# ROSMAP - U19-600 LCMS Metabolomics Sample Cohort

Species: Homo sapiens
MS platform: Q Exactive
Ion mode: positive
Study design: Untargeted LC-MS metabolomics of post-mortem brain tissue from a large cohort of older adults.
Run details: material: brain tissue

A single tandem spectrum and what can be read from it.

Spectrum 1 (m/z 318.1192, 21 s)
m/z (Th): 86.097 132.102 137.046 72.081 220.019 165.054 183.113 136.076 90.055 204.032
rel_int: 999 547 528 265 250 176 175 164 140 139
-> Fragments with one fitting formula: 137.046 C5H5N4O+, 136.076 C8H10NO+, 132.102 C6H14NO2+, 90.055 C3H8NO2+, 86.097 C5H12N+. Possible markers: 136.076 (tyrosine immonium), 86.097 (leucine or isoleucine immonium). Tentative formulas, best first: C14H24NO3S2+, score 0.19; C14H16N5O4+, score 0.13. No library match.
